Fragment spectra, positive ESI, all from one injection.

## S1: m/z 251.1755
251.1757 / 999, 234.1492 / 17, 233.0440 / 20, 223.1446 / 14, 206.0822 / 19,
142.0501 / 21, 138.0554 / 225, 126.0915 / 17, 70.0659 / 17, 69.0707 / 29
Best ion formula, uncertain: C14H23N2O2+. (p = 0.72). Retention time: 459 s.
Peak assignments: 251.1757 = C14H23N2O2+ precursor; 234.1492 = C14H20NO2+ (loss of NH3); 223.1446 = C12H19N2O2+ (loss of C2H4); 138.0554 = C7H8NO2+ (loss of C7H15N); 126.0915 = C7H12NO+ (loss of C7H11NO); 70.0659 = C4H8N+ (loss of C10H15NO2); 69.0707 = C5H9+ (loss of C9H14N2O2)

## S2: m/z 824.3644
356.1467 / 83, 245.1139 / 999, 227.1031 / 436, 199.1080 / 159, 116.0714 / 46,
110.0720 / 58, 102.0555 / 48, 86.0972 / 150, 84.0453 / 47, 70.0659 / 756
By mass alone: 110.0720 C5H8N3+, 86.0972 C5H12N+, 70.0659 C4H8N+. Retention time: 459 s.

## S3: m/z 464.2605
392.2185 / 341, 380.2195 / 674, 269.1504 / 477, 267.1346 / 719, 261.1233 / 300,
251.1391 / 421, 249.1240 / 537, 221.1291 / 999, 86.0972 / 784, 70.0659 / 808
By mass alone: 86.0972 C5H12N+, 70.0659 C4H8N+. Retention time: 460 s.

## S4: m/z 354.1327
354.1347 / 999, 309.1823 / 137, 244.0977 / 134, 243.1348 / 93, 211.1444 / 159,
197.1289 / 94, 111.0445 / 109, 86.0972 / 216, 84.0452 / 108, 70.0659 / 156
Best ion formula, uncertain: C20H20NO5+. This ion alone may not settle the call. Retention time: 459 s.

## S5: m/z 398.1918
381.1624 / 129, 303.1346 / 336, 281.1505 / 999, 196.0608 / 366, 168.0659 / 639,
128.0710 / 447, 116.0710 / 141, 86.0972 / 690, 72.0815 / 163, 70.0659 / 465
Tentative formulas, best first: C18H28N3O7+ (score 0.89, explains 83%). The first would be C18H27N3O7 as [M+H]+. Assuming C18H28N3O7+: fragment formulas: 303.1346 C16H19N2O4+, 281.1505 C14H21N2O4+, 196.0608 C9H10NO4+, 168.0659 C8H10NO3+, 128.0710 C6H10NO2+, 116.0710 C5H10NO2+, 86.0972 C5H12N+, 72.0815 C4H10N+, 70.0659 C4H8N+. Retention time: 459 s.

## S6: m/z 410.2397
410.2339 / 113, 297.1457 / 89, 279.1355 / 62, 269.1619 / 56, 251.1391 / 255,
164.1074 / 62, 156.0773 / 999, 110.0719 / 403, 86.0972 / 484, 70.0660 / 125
Tentative formulas, best first: C19H32N5O5+ (score 0.51, explains 100%). The first would be C19H31N5O5 as [M+H]+. Assuming C19H32N5O5+: assigned ions: 297.1457 C14H21N2O5+, 279.1355 C14H19N2O4+, 269.1619 C12H21N4O3+, 164.1074 C10H14NO+, 156.0773 C6H10N3O2+, 110.0719 C5H8N3+, 86.0972 C5H12N+, 70.0660 C4H8N+. Retention time: 459 s.

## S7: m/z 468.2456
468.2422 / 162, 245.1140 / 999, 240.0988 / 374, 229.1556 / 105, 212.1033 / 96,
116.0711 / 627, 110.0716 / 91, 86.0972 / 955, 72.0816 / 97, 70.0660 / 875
By mass alone: 116.0711 C5H10NO2+, 110.0716 C5H8N3+, 86.0972 C5H12N+, 72.0816 C4H10N+, 70.0660 C4H8N+. Retention time: 460 s.

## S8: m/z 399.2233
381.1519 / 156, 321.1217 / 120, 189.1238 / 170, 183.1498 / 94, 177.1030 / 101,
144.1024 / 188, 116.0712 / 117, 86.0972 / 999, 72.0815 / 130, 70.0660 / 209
C18H31N4O6+; most likely C18H30N4O6 as [M+H]+. No structure assigned. (p = 0.84). Retention time: 459 s.
Peak assignments: 189.1238 = C8H17N2O3+; 183.1498 = C10H19N2O+; 177.1030 = C10H13N2O+; 144.1024 = C7H14NO2+; 116.0712 = C5H10NO2+; 86.0972 = C5H12N+; 72.0815 = C4H10N+; 70.0660 = C4H8N+

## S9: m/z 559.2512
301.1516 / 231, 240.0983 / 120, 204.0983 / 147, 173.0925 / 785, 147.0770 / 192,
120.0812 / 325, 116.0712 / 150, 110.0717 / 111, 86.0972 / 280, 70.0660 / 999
By mass alone: 173.0925 C7H13N2O3+, 147.0770 C5H11N2O3+, 120.0812 C8H10N+, 116.0712 C5H10NO2+, 110.0717 C5H8N3+, 86.0972 C5H12N+, 70.0660 C4H8N+. Tentative formulas, best first: C26H35N6O8+ (score 0.32, explains 100%). Retention time: 459 s.

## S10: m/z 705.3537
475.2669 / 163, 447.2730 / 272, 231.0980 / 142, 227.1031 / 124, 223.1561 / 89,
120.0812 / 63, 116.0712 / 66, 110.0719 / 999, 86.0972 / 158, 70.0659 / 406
By mass alone: 120.0812 C8H10N+, 116.0712 C5H10NO2+, 110.0719 C5H8N3+, 86.0972 C5H12N+, 70.0659 C4H8N+. Retention time: 459 s.

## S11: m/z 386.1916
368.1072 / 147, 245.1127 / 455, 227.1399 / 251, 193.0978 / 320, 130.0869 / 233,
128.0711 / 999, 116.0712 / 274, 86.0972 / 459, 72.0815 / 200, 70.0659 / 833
C17H28N3O7+; most likely C17H27N3O7 as [M+H]+. No structure assigned. (p = 0.88). Retention time: 459 s.
Peak assignments: 227.1399 = C11H19N2O3+ (loss of C6H9NO4); 193.0978 = C10H13N2O2+ (loss of C7H15NO5); 130.0869 = C6H12NO2+; 128.0711 = C6H10NO2+; 116.0712 = C5H10NO2+; 86.0972 = C5H12N+; 72.0815 = C4H10N+; 70.0659 = C4H8N+

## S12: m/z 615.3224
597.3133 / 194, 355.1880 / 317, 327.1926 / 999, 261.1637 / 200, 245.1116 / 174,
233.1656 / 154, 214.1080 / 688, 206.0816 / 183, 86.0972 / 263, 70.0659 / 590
Mass differences fit H2O to 597.3133. By mass alone: 86.0972 C5H12N+, 70.0659 C4H8N+. Retention time: 460 s.

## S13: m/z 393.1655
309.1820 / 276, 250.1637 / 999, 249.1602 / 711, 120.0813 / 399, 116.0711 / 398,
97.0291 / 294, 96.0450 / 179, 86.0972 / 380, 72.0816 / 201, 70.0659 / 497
By mass alone: 120.0813 C8H10N+, 116.0711 C5H10NO2+, 97.0291 C5H5O2+, 96.0450 C5H6NO+, 86.0972 C5H12N+, 72.0816 C4H10N+, 70.0659 C4H8N+. Retention time: 460 s.

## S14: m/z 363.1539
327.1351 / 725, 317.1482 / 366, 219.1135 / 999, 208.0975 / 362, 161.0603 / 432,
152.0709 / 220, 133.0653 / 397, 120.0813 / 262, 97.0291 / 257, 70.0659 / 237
Mass differences fit 2 H2O to 327.1351. Tentative formulas, best first: C18H23N2O6+ (score 0.60, explains 87%). The first would be C18H22N2O6 as [M+H]+. Assuming C18H23N2O6+: peaks explained: 327.1351 C18H19N2O4+, 219.1135 C12H15N2O2+, 208.0975 C11H14NO3+, 161.0603 C10H9O2+, 152.0709 C8H10NO2+, 133.0653 C9H9O+, 120.0813 C8H10N+, 97.0291 C5H5O2+, 70.0659 C4H8N+. Retention time: 460 s.

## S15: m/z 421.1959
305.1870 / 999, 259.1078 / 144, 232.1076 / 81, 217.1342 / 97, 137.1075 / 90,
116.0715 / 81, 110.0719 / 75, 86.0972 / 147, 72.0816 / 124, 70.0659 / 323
By mass alone: 137.1075 C8H13N2+, 116.0715 C5H10NO2+, 110.0719 C5H8N3+, 86.0972 C5H12N+, 72.0816 C4H10N+, 70.0659 C4H8N+. Retention time: 460 s.

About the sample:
Source given for the study: cereal vinegar sediment (food)
MS platform: Q Exactive HF-X
This injection: method: positive mode, HSS T3, Q Exactive HF-X; material: cereal vinegar sediment; extract: 80% methanol
Project: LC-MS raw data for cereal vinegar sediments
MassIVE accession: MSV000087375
